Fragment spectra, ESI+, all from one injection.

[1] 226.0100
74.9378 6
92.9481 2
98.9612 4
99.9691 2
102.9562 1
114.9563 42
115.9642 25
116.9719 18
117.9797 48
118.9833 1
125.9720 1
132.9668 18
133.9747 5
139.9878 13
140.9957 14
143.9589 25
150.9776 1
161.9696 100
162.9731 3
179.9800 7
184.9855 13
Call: Likely inorganic or metal-containing ion. Estimated probability 0.80. tR 399 s.

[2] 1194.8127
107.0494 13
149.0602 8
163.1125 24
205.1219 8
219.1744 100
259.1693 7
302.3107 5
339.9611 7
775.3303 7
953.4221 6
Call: Likely Antioxidant 1010, CC(C)(C)c1cc(CCC(=O)OCC(COC(=O)CCc2cc(C(C)(C)C)c(O)c(C(C)(C)C)c2)(COC(=O)CCc2cc(C(C)(C)C)c(O)c(C(C)(C)C)c2)COC(=O)CCc2cc(C(C)(C)C)c(O)c(C(C)(C)C)c2)cc(C(C)(C)C)c1O (C73H108O12, [M+NH4]+). Estimated probability 0.88. tR 388 s.
Chance of each structure for C73H108O12 [M+NH4]+: Antioxidant 1010, CC(C)(C)c1cc(CCC(=O)OCC(COC(=O)CCc2cc(C(C)(C)C)c(O)c(C(C)(C)C)c2)(COC(=O)CCc2cc(C(C)(C)C)c(O)c(C(C)(C)C)c2)COC(=O)CCc2cc(C(C)(C)C)c(O)c(C(C)(C)C)c2)cc(C(C)(C)C)c1O, p=0.88 | not listed, p=0.12
Annotated peaks: 107.0494 C7H7O+ hydroxybenzyl | 149.0602 C9H9O2+ | 163.1125 C11H15O+ | 205.1219 C13H17O2+ | 219.1744 C15H23O+ (piece *Cc1cc(C(C)(C)C)c(O)c(C(C)(C)C)c1) | 259.1693 C17H23O2+

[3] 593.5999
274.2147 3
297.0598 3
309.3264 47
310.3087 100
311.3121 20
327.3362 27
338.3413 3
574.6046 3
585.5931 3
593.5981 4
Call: Likely CCCCCCCCCCCCCCCCCC(=O)NCCNC(=O)CCCCCCCCCCCCCCCCC or a close isomer (C38H76N2O2, [M+H]+). Estimated probability 0.75. tR 394 s.
Chance of each structure for C38H76N2O2 [M+H]+: CCCCCCCCCCCCCCCCCC(=O)NCCNC(=O)CCCCCCCCCCCCCCCCC, p=0.75 | not listed, p=0.25
Annotated peaks: 309.3264 C20H41N2+ | 310.3087 C20H40NO+ | 327.3362 C20H43N2O+ | 593.5981 precursor

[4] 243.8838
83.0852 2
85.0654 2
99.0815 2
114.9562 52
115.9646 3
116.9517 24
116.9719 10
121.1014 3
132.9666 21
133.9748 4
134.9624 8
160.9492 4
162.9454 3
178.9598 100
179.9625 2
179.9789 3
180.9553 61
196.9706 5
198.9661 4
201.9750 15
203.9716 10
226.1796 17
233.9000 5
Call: Likely inorganic or metal-containing ion. Estimated probability 0.80. tR 402 s.

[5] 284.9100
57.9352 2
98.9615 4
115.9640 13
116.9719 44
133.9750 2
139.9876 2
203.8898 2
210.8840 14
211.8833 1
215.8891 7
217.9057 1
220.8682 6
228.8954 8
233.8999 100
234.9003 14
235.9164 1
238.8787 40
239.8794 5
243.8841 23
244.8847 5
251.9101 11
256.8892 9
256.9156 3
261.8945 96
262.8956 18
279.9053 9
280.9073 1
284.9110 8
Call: Likely inorganic or metal-containing ion. Estimated probability 0.80. tR 402 s.

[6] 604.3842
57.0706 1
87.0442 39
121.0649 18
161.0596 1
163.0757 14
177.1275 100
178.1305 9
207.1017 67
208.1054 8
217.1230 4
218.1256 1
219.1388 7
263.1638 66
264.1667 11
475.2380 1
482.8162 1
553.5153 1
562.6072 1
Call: Likely Cc1cc(CCC(=O)OCCOCCOCCOC(=O)CCc2cc(C)c(O)c(C(C)(C)C)c2)cc(C(C)(C)C)c1O (C34H50O8, [M+NH4]+). Likely class: Benzene and substituted derivatives. Estimated probability 0.85. tR 405 s.
Chance of each structure for C34H50O8 [M+NH4]+: Cc1cc(CCC(=O)OCCOCCOCCOC(=O)CCc2cc(C)c(O)c(C(C)(C)C)c2)cc(C(C)(C)C)c1O, p=0.85 | not listed, p=0.15
Annotated peaks: 87.0442 C4H7O2+ | 121.0649 C8H9O+ | 163.0757 C10H11O2+ | 177.1275 C12H17O+ (piece *Cc1cc(C)c(O)c(C(C)(C)C)c1) | 207.1017 C12H15O3+ | 219.1388 C14H19O2+ (piece *C(=O)CCc1cc(C)c(O)c(C(C)(C)C)c1) | 263.1638 C16H23O3+ (piece *CCOC(=O)CCc1cc(C)c(O)c(C(C)(C)C)c1)

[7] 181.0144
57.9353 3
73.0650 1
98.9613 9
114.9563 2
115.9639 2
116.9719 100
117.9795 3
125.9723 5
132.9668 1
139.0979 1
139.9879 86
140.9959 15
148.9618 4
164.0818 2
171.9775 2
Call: Likely inorganic or metal-containing ion. Estimated probability 0.80. tR 403 s.

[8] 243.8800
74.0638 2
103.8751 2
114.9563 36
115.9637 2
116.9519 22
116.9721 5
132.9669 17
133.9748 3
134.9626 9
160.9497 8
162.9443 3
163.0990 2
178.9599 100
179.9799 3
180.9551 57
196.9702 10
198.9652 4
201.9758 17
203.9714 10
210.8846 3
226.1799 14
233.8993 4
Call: Likely inorganic or metal-containing ion. Estimated probability 0.80. tR 391 s.

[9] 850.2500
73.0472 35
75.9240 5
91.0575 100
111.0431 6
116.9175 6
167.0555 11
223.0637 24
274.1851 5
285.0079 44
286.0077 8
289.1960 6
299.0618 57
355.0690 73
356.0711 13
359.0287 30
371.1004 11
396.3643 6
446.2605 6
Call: Likely siloxane background ion. Estimated probability 0.95. tR 390 s.

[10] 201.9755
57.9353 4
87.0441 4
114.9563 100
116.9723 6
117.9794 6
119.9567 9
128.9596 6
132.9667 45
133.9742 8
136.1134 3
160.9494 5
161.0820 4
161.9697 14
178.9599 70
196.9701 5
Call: Likely inorganic or metal-containing ion. Estimated probability 0.80. tR 393 s.

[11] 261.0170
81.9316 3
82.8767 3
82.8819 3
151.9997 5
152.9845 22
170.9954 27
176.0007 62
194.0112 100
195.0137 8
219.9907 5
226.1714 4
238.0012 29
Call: Formula candidates: C8H9N2O6S+, score 0.44. tR 401 s.

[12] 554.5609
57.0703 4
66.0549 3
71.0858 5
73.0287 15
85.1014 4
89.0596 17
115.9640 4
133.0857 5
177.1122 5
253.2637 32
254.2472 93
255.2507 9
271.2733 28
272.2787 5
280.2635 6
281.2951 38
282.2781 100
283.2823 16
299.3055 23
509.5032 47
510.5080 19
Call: Ion formula probably C34H72N3O2+. This ion alone may not settle the call. Estimated probability 0.81. tR 385 s.
Annotated peaks: 57.0703 C4H9+ | 71.0858 C5H11+ | 73.0287 C3H5O2+ | 85.1014 C6H13+ | 253.2637 C16H33N2+ | 254.2472 C16H32NO+ | 271.2733 C16H35N2O+ | 280.2635 C18H34NO+ | 281.2951 C18H37N2+ | 282.2781 C18H36NO+ | 299.3055 C18H39N2O+ | 509.5032 C32H65N2O2+

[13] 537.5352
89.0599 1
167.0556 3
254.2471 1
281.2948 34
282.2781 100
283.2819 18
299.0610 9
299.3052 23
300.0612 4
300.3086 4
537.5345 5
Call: Likely N-[2-(hexadecanoylamino)ethyl]hexadecanamide, CCCCCCCCCCCCCCCC(=O)NCCNC(=O)CCCCCCCCCCCCCCC or a close isomer (C34H68N2O2, [M+H]+). Estimated probability 0.72. tR 397 s.
Chance of each structure for C34H68N2O2 [M+H]+: N-[2-(hexadecanoylamino)ethyl]hexadecanamide, CCCCCCCCCCCCCCCC(=O)NCCNC(=O)CCCCCCCCCCCCCCC, p=0.72 | 2-hexyl-N-[2-(2-hexyldecanoylamino)ethyl]decanamide, CCCCCCCCC(CCCCCC)C(=O)NCCNC(=O)C(CCCCCC)CCCCCCCC, p=0.04 | not listed, p=0.24
Annotated peaks: 281.2948 C18H37N2+ | 282.2781 C18H36NO+ | 299.3052 C18H39N2O+ | 537.5345 precursor

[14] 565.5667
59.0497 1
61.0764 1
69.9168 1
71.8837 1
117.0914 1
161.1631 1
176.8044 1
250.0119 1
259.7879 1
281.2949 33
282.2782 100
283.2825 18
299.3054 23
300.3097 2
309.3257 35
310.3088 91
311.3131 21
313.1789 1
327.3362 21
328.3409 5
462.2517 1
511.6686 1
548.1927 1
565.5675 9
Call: Likely N-[2-(hexadecanoylamino)ethyl]octadecanamide, CCCCCCCCCCCCCCCCCC(=O)NCCNC(=O)CCCCCCCCCCCCCCC or a close isomer (C36H72N2O2, [M+H]+). Likely class: Fatty Acyls. Estimated probability 0.73. tR 398 s.
Chance of each structure for C36H72N2O2 [M+H]+: N-[2-(hexadecanoylamino)ethyl]octadecanamide, CCCCCCCCCCCCCCCCCC(=O)NCCNC(=O)CCCCCCCCCCCCCCC, p=0.73 | not listed, p=0.27
Annotated peaks: 281.2949 C18H37N2+ | 282.2782 C18H36NO+ | 299.3054 C18H39N2O+ | 309.3257 C20H41N2+ | 310.3088 C20H40NO+ | 327.3362 C20H43N2O+ | 565.5675 precursor

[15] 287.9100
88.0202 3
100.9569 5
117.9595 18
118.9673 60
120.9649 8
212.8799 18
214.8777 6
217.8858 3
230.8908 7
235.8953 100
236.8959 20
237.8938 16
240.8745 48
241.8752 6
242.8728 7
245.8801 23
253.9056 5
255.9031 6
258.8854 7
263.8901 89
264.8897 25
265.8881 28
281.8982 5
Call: Likely inorganic or metal-containing ion. Estimated probability 0.80. tR 405 s.

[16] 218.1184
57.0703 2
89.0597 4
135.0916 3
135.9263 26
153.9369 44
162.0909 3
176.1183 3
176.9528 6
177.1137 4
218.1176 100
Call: Fragments with one fitting formula: 57.0703 C4H9+. tR 405 s.

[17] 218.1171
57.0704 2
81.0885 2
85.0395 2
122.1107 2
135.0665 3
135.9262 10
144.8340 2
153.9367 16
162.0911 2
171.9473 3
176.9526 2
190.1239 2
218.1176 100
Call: Fragments with one fitting formula: 57.0704 C4H9+. tR 385 s.

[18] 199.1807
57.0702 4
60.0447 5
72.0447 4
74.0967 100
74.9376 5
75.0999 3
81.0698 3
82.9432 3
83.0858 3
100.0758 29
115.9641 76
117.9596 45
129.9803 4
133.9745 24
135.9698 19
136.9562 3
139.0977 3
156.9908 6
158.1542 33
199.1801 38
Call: Ion formula probably C11H23N2O+. tR 389 s.

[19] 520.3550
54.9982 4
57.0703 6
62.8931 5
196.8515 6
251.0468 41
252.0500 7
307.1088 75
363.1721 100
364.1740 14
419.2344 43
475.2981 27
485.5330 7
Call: Tentatively bis(2,4-ditert-butylphenyl) ethyl phosphate, CCOP(=O)(Oc1ccc(C(C)(C)C)cc1C(C)(C)C)Oc1ccc(C(C)(C)C)cc1C(C)(C)C (C30H47O4P, [M+NH4]+). Estimated probability 0.65. tR 392 s.
Chance of each structure for C30H47O4P [M+NH4]+: bis(2,4-ditert-butylphenyl) ethyl phosphate, CCOP(=O)(Oc1ccc(C(C)(C)C)cc1C(C)(C)C)Oc1ccc(C(C)(C)C)cc1C(C)(C)C, p=0.65 | not listed, p=0.35
Annotated peaks: 57.0703 C4H9+ | 251.0468 C12H12O4P+ | 307.1088 C16H20O4P+ | 363.1721 C20H28O4P+ | 419.2344 C24H36O4P+ | 475.2981 C28H44O4P+

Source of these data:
Acquired on: Q Exactive
Material: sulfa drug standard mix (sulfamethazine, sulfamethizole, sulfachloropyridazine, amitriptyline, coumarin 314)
Run type: standard
Dataset: ONR RatStudy
Accession: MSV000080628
